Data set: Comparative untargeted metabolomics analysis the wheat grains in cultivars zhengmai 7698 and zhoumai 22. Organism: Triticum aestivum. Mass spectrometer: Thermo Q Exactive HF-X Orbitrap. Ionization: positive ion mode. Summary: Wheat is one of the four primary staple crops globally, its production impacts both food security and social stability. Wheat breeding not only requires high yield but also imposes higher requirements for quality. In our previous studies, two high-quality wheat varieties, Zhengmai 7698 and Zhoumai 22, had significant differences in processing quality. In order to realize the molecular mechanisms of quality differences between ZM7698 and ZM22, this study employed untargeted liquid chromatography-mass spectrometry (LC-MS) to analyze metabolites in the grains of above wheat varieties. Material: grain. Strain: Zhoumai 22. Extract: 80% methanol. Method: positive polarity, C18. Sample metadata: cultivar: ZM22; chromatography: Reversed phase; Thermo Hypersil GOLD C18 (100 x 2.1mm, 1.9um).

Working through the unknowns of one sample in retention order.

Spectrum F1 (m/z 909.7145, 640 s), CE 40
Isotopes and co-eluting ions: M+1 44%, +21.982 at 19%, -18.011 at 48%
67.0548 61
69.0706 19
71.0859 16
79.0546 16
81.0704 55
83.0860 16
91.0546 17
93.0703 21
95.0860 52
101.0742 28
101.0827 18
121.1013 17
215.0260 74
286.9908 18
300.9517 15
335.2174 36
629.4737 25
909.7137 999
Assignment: Best ion formula, uncertain: C55H98NaO8+.
Fragment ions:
  m/z 909.7137 precursor
  m/z 121.1013 C9H13+
  m/z 95.0860 C7H11+
  m/z 93.0703 C7H9+
  m/z 91.0546 C7H7+
  m/z 83.0860 C6H11+
  m/z 81.0704 C6H9+
  m/z 79.0546 C6H7+
  m/z 71.0859 C5H11+
  m/z 69.0706 C5H9+
  m/z 67.0548 C5H7+

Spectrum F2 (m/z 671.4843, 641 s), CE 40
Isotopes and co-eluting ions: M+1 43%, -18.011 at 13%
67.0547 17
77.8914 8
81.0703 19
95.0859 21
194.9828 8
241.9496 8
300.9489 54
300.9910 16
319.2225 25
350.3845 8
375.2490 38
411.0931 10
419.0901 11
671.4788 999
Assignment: Fragments with one fitting formula: 95.0859 C7H11+, 81.0703 C6H9+, 67.0547 C5H7+. Formula: undetermined. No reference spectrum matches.

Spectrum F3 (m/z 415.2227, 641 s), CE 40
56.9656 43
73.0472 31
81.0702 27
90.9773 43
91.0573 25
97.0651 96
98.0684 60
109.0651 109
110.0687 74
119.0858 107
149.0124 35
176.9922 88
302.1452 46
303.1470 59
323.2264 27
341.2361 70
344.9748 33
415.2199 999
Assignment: Fragments with one fitting formula: 119.0858 C9H11+, 109.0651 C7H9O+, 97.0651 C6H9O+, 81.0702 C6H9+. Candidate ion formulas, none certain: C23H31N2O5+ (41% of fragment height). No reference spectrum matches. The spectrum may be mixed.

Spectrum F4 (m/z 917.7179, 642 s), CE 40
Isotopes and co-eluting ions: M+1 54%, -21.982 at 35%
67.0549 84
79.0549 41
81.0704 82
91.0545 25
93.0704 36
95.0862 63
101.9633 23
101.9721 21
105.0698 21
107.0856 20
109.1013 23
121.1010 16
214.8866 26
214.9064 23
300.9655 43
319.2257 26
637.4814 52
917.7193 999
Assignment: Best ion formula, uncertain: C57H98NaO7+.
Fragment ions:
  m/z 917.7193 precursor
  m/z 637.4814 C39H66NaO5+
  m/z 319.2257 C18H32NaO3+
  m/z 121.1010 C9H13+
  m/z 109.1013 C8H13+
  m/z 107.0856 C8H11+
  m/z 105.0698 C8H9+
  m/z 95.0862 C7H11+
  m/z 93.0704 C7H9+
  m/z 91.0545 C7H7+
  m/z 81.0704 C6H9+
  m/z 79.0549 C6H7+
  m/z 67.0549 C5H7+

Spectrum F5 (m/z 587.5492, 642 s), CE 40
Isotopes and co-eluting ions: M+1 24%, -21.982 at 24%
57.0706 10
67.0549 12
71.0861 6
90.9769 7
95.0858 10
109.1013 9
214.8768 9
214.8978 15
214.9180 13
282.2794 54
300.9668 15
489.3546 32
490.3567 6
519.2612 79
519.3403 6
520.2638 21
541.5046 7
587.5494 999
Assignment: Best ion formula, uncertain: C36H72N2NaO2+. Another ion of the same compound would help confirm this.

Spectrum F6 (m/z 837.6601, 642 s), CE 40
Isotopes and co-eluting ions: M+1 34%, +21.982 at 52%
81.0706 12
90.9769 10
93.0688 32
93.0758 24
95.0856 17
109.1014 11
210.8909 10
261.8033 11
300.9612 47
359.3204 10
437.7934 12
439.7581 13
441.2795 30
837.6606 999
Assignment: Fragments with one fitting formula: 109.1014 C8H13+, 95.0856 C7H11+, 81.0706 C6H9+. Formula: undetermined. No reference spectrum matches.

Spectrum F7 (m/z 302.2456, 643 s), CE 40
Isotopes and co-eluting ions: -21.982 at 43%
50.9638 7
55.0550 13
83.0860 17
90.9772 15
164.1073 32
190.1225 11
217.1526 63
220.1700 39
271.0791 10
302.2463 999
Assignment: Composition C18H33NNaO+; not identified further. Another ion of the same compound would help confirm this.

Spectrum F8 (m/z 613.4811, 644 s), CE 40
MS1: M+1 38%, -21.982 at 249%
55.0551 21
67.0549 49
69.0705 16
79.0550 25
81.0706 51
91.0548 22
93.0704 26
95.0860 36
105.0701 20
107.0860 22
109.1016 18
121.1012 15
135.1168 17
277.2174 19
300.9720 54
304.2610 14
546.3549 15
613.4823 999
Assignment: Best ion formula, uncertain: C39H65O5+.
Fragment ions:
  m/z 613.4823 precursor
  m/z 277.2174 C18H29O2+
  m/z 135.1168 C10H15+
  m/z 121.1012 C9H13+
  m/z 109.1016 C8H13+
  m/z 107.0860 C8H11+
  m/z 105.0701 C8H9+
  m/z 95.0860 C7H11+
  m/z 93.0704 C7H9+
  m/z 91.0548 C7H7+
  m/z 81.0706 C6H9+
  m/z 79.0550 C6H7+
  m/z 69.0705 C5H9+
  m/z 67.0549 C5H7+
  m/z 55.0551 C4H7+

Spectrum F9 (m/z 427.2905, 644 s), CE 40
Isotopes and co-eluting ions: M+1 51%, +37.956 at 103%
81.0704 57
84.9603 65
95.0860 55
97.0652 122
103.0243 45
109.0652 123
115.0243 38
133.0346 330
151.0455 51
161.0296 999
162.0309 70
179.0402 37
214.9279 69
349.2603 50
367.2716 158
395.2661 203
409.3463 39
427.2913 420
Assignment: Precursor loses CH4O to 395.2661, C2H4O2 to 367.2716. Fragments with one fitting formula: 109.0652 C7H9O+, 97.0652 C6H9O+, 95.0860 C7H11+, 81.0704 C6H9+. Formula: undetermined. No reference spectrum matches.

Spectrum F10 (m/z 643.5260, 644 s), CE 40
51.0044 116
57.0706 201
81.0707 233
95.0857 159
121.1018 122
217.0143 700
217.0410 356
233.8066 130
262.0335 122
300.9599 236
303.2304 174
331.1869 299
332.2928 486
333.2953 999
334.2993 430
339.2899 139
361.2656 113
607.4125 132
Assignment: Composition C39H72NaO5+; not identified further. This scan alone may not settle the call. The spectrum may be mixed.

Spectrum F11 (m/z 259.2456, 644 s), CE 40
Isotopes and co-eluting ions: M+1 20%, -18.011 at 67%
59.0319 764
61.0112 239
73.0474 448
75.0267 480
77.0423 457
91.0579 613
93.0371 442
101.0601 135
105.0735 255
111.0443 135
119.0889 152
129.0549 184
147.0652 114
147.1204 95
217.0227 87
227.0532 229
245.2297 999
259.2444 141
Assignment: Formula: undetermined. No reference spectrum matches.

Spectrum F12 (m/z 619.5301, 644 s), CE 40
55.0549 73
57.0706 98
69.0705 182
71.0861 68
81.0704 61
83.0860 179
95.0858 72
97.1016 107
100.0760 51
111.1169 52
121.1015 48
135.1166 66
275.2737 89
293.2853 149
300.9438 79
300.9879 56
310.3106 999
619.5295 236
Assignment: Fragments with one fitting formula: 135.1166 C10H15+, 111.1169 C8H15+, 100.0760 C5H10NO+, 97.1016 C7H13+, 95.0858 C7H11+, 83.0860 C6H11+, 81.0704 C6H9+, 71.0861 C5H11+, 69.0705 C5H9+, 57.0706 C4H9+, 55.0549 C4H7+. Formula: undetermined. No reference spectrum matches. The spectrum may be mixed.

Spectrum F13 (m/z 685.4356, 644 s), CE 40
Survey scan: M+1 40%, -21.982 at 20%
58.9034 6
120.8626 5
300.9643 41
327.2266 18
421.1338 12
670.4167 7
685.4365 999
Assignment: Composition C42H63NaO4P+; not identified further. Another ion of the same compound would help confirm this.

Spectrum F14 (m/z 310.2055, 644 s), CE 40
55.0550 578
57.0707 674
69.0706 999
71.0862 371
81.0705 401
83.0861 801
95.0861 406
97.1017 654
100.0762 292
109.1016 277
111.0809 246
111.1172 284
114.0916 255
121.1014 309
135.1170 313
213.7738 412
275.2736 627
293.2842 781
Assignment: Fragments with one fitting formula: 135.1170 C10H15+, 121.1014 C9H13+, 111.1172 C8H15+, 109.1016 C8H13+, 100.0762 C5H10NO+, 97.1017 C7H13+, 95.0861 C7H11+, 83.0861 C6H11+, 81.0705 C6H9+, 71.0862 C5H11+, 69.0706 C5H9+, 57.0707 C4H9+, 55.0550 C4H7+. Formula: undetermined. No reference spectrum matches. The spectrum may be mixed.

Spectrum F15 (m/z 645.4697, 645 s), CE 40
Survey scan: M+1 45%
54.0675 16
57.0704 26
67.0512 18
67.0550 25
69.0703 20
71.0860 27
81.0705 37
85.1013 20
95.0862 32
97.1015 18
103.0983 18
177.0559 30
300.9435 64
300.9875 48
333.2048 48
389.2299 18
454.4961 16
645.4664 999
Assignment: Fragments with one fitting formula: 103.0983 C3H11N4+, 97.1015 C7H13+, 95.0862 C7H11+, 85.1013 C6H13+, 81.0705 C6H9+, 71.0860 C5H11+, 69.0703 C5H9+, 67.0550 C5H7+, 57.0704 C4H9+. Formula: undetermined. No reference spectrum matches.

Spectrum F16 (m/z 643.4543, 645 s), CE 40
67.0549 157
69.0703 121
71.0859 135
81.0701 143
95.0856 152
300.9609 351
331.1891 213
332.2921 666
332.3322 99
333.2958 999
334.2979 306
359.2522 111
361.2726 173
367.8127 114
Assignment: Best ion formula, uncertain: C37H64NaO7+. Another ion of the same compound would help confirm this. The spectrum may be mixed.

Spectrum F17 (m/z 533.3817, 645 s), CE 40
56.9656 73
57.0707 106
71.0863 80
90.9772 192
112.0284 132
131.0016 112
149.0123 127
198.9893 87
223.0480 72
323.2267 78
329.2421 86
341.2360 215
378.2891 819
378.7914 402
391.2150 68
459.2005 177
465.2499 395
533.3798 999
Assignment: Fragments with one fitting formula: 71.0863 C5H11+, 57.0707 C4H9+. Formula: undetermined. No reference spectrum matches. The spectrum may be mixed.

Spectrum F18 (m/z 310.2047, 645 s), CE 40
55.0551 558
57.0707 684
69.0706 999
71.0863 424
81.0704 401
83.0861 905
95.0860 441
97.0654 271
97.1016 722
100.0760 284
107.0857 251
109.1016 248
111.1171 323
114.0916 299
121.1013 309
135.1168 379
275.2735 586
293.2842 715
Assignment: Fragments with one fitting formula: 135.1168 C10H15+, 121.1013 C9H13+, 111.1171 C8H15+, 109.1016 C8H13+, 107.0857 C8H11+, 100.0760 C5H10NO+, 97.1016 C7H13+, 97.0654 C6H9O+, 95.0860 C7H11+, 83.0861 C6H11+, 81.0704 C6H9+, 71.0863 C5H11+, 69.0706 C5H9+. Candidate ion formulas, none certain: C14H32NO4S+ (76% of fragment height). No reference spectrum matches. The spectrum may be mixed.

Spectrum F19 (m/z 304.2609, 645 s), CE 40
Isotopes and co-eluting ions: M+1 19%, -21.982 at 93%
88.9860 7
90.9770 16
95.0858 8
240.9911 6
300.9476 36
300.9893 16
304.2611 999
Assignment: Best ion formula, uncertain: C18H35NNaO+. May be an in-source fragment.

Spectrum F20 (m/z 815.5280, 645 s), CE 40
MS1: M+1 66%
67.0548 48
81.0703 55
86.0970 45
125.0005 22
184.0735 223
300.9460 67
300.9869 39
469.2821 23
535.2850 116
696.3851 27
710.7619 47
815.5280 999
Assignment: Fragments with one fitting formula: 86.0970 C5H12N+, 81.0703 C6H9+, 67.0548 C5H7+. Formula: undetermined. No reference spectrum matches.

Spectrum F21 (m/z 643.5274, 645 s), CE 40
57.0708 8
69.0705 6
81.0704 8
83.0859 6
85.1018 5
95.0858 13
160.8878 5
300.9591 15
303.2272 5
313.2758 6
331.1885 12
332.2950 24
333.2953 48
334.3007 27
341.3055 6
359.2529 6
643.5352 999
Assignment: Fragments with one fitting formula: 95.0858 C7H11+, 85.1018 C6H13+, 83.0859 C6H11+, 81.0704 C6H9+, 69.0705 C5H9+. Formula: undetermined. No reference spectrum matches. The spectrum may be mixed.

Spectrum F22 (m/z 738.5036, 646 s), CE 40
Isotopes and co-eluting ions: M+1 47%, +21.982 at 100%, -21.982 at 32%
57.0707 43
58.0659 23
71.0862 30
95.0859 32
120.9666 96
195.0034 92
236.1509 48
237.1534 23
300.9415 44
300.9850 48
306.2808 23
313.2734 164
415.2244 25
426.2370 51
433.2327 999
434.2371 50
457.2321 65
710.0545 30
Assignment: Likely LNAPE 16:0/N-18:2, CCCCCC=CCC=CCCCCCCCC(=O)NCCOP(=O)(O)OCC(O)COC(=O)CCCCCCCCCCCCCCC or a close isomer (C39H74NO8P, [M+Na]+). Class: Glycerophospholipids.
Ranked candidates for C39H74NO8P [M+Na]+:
  LNAPE 16:0/N-18:2, CCCCCC=CCC=CCCCCCCCC(=O)NCCOP(=O)(O)OCC(O)COC(=O)CCCCCCCCCCCCCCC: 0.75
  none of these: 0.25
Fragment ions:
  m/z 457.2321 C21H39NaO7P+
  m/z 433.2327 C19H39NaO7P+
  m/z 313.2734 C19H37O3+
  m/z 195.0034 C3H9NaO6P+
  m/z 57.0707 C4H9+

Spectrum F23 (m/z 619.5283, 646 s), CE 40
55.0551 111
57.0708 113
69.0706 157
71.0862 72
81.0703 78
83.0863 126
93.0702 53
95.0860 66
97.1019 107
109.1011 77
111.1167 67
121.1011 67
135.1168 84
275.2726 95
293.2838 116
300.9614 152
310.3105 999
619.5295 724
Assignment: Best ion formula, uncertain: C39H71O5+. This scan alone may not settle the call. The spectrum may be mixed.

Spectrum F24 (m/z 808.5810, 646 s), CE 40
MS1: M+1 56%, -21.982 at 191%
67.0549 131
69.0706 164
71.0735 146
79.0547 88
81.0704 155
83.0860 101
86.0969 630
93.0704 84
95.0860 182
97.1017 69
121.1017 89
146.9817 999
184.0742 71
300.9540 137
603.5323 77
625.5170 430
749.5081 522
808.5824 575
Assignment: Best ion formula, uncertain: C44H84NNaO8P+. Class: Glycerophospholipids.
Fragment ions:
  m/z 808.5824 precursor
  m/z 603.5323 C37H72NaO4+
  m/z 146.9817 C2H5NaO4P+
  m/z 121.1017 C9H13+
  m/z 97.1017 C7H13+
  m/z 95.0860 C7H11+
  m/z 93.0704 C7H9+
  m/z 86.0969 C5H12N+
  m/z 83.0860 C6H11+
  m/z 81.0704 C6H9+
  m/z 79.0547 C6H7+
  m/z 69.0706 C5H9+
  m/z 67.0549 C5H7+

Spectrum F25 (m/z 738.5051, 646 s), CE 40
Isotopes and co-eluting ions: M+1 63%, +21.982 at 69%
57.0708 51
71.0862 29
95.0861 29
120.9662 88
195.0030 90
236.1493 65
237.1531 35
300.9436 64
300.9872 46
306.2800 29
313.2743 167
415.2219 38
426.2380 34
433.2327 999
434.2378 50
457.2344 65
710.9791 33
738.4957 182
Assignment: Likely LNAPE 16:0/N-18:2, CCCCCC=CCC=CCCCCCCCC(=O)NCCOP(=O)(O)OCC(O)COC(=O)CCCCCCCCCCCCCCC or a close isomer (C39H74NO8P, [M+Na]+). Class: Glycerophospholipids.
Ranked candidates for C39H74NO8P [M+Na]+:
  LNAPE 16:0/N-18:2, CCCCCC=CCC=CCCCCCCCC(=O)NCCOP(=O)(O)OCC(O)COC(=O)CCCCCCCCCCCCCCC: 0.75
  none of these: 0.25
Fragment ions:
  m/z 433.2327 C19H39NaO7P+
  m/z 313.2743 C19H37O3+
  m/z 236.1493 C10H22NO5+
  m/z 195.0030 C3H9NaO6P+
  m/z 57.0708 C4H9+
